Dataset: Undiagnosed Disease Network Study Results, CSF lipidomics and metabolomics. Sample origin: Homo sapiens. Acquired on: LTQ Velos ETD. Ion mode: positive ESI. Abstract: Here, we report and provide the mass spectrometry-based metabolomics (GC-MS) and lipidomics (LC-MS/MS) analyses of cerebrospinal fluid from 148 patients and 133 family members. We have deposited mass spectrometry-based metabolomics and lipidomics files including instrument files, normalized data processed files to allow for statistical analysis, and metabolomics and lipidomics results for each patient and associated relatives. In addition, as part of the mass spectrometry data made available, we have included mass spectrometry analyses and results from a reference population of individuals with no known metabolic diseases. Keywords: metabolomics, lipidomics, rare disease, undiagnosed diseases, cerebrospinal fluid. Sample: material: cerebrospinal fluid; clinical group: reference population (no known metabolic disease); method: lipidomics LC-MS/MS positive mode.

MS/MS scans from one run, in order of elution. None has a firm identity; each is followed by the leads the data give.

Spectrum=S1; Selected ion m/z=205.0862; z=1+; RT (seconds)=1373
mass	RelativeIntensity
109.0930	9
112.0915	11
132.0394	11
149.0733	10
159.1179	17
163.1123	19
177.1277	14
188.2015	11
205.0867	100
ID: Tentative composition C12H13O3+. This scan alone may not settle the call.

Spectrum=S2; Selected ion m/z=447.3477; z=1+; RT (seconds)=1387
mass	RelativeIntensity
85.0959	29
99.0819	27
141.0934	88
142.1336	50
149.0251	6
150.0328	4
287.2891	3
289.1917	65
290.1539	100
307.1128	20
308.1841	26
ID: Tentative composition C28H47O4+. Much of the strong signal is not assigned to this ion.

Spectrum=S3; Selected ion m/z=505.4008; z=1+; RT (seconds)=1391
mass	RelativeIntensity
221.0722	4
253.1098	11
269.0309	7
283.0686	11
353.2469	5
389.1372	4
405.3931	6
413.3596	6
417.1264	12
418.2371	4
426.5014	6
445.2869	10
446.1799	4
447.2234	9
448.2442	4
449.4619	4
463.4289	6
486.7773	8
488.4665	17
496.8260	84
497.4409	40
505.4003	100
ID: Tentative composition C30H53N2O4+. This scan alone may not settle the call.

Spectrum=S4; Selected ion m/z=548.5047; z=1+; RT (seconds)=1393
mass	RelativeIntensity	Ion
107.0493	100	C7H7O+
121.0651	3
149.0602	59	C9H9O2+
163.1123	13	C11H15O+
167.0709	8	C9H11O3+
205.1232	4
219.1750	3
ID: Likely Irganox 1076, CCCCCCCCCCCCCCCCCCOC(=O)CCc1cc(C(C)(C)C)c(O)c(C(C)(C)C)c1 or a close isomer (C35H62O3, [M+NH4]+).
Structure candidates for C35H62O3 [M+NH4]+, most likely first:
Irganox 1076, CCCCCCCCCCCCCCCCCCOC(=O)CCc1cc(C(C)(C)C)c(O)c(C(C)(C)C)c1 (0.82)
none of these (0.18)

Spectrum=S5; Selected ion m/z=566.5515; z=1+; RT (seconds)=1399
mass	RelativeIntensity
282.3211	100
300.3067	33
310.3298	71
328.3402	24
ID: Ion formula C36H72NO3+; adduct and structure open. This scan alone may not settle the call. Much of the strong signal is not assigned to this ion.

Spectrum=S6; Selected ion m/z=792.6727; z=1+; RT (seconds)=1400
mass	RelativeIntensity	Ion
264.3005	41
600.6071	3
612.6097	100	C42H78NO+
613.2905	2
614.6211	11	C42H80NO+
630.6228	35	C42H80NO2+
ID: Likely formula C48H91NO8 ([M+H-H2O]+, ion C48H90NO7+).

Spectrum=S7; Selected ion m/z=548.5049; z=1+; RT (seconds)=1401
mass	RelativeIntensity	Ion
107.0493	100	C7H7O+
149.0602	86	C9H9O2+
163.1126	11	C11H15O+
167.0711	9	C9H11O3+
235.1125	4
488.4598	4
533.7881	4
ID: Likely Irganox 1076, CCCCCCCCCCCCCCCCCCOC(=O)CCc1cc(C(C)(C)C)c(O)c(C(C)(C)C)c1 or a close isomer (C35H62O3, [M+NH4]+).
Structure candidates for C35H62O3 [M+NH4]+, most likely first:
Irganox 1076, CCCCCCCCCCCCCCCCCCOC(=O)CCc1cc(C(C)(C)C)c(O)c(C(C)(C)C)c1 (0.81)
none of these (0.19)

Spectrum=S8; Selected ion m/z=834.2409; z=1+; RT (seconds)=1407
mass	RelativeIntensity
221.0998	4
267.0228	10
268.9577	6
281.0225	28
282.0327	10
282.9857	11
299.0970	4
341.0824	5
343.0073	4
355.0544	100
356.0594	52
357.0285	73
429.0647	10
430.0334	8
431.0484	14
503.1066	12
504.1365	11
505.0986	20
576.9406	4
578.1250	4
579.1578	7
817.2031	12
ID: Likely siloxane background ion. This scan alone may not settle the call.

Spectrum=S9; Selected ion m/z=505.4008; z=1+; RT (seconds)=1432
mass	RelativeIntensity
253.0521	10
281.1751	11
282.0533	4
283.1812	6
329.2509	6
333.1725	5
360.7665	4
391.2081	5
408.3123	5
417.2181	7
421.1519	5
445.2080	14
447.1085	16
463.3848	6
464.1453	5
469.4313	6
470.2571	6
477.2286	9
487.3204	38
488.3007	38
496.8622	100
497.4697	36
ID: Tentative composition C30H53N2O4+. This scan alone may not settle the call. Much of the strong signal is not assigned to this ion.

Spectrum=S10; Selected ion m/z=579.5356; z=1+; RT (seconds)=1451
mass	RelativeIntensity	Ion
95.0855	30	C7H11+
97.1012	13	C7H13+
109.1013	22	C8H13+
111.1170	7	C8H15+
123.1172	14	C9H15+
125.1326	2	C9H17+
137.1330	7	C10H17+
139.1484	1
151.1485	3	C11H19+
165.1640	2	C12H21+
179.1800	1
221.2272	2	C16H29+
239.2375	11	C16H31O+
249.2582	2	C18H33+
267.2690	8	C18H35O+
579.5365	100	precursor
ID: Tentative composition C37H71O4+.

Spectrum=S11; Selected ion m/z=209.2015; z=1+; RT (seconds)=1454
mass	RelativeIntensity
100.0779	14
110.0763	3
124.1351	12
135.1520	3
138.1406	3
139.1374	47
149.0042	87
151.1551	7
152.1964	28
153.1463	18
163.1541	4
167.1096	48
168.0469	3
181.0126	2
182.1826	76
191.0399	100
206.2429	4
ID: Ion formula C13H25N2+; adduct and structure open. This scan alone may not settle the call. Much of the strong signal is not assigned to this ion.

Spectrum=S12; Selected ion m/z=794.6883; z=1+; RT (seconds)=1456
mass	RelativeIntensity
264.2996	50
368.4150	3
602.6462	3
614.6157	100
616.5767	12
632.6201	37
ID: Ion formula C48H92NO7+; adduct and structure open. This scan alone may not settle the call.

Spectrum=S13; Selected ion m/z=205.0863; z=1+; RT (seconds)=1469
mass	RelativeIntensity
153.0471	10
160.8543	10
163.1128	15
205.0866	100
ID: Tentative composition C12H13O3+. This scan alone may not settle the call.

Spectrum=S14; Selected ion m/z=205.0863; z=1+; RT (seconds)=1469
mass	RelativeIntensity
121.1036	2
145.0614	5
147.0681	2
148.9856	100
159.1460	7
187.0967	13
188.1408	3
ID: Tentative composition C12H13O3+. This scan alone may not settle the call. Much of the strong signal is not assigned to this ion.

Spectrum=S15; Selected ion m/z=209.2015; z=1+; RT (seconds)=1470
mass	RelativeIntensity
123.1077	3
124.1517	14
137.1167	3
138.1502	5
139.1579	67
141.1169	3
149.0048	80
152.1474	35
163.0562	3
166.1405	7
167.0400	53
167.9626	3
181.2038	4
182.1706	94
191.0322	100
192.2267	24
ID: Ion formula C13H25N2+; adduct and structure open. This scan alone may not settle the call. Much of the strong signal is not assigned to this ion.

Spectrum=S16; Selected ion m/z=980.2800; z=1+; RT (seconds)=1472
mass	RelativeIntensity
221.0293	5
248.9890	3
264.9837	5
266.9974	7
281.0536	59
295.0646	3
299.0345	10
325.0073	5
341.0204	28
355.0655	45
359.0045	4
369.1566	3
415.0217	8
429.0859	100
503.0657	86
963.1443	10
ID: Likely siloxane background ion. This scan alone may not settle the call.

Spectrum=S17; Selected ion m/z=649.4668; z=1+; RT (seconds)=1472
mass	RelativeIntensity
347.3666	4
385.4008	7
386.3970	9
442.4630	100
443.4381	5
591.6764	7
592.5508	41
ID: Ion formula C42H64O3P+; adduct and structure open. What was isolated is the M+2 isotope of that ion.

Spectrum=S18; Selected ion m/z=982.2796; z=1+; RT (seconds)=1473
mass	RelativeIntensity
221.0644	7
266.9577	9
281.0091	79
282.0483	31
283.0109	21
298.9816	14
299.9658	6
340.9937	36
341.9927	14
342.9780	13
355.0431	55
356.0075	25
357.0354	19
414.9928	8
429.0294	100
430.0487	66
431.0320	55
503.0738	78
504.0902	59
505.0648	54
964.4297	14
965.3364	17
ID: Likely siloxane background ion. This scan alone may not settle the call.

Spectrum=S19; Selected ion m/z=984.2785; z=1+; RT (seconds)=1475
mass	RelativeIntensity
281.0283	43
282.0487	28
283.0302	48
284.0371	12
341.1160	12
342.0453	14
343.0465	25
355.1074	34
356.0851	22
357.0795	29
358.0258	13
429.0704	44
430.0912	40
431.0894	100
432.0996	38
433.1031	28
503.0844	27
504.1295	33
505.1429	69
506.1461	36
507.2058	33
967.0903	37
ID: Likely siloxane background ion. This scan alone may not settle the call.

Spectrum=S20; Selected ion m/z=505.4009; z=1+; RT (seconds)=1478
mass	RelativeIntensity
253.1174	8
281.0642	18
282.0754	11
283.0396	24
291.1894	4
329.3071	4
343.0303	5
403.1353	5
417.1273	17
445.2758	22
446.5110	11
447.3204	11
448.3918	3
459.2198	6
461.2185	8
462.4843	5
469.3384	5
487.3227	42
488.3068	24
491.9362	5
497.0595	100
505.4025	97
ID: Tentative composition C30H53N2O4+. This scan alone may not settle the call. Much of the strong signal is not assigned to this ion.

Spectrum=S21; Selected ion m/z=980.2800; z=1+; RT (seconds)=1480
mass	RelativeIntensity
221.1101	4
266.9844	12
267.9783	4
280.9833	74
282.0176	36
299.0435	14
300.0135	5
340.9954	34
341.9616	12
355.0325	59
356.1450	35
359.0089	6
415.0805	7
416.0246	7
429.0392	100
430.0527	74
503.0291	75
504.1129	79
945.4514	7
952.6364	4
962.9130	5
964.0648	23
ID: Likely siloxane background ion. This scan alone may not settle the call.

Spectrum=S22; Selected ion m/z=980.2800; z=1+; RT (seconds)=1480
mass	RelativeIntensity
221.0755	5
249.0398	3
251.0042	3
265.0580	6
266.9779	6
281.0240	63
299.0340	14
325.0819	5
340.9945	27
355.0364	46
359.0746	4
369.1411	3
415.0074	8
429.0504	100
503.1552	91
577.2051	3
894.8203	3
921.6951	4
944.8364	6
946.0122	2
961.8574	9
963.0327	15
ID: Likely siloxane background ion. This scan alone may not settle the call.
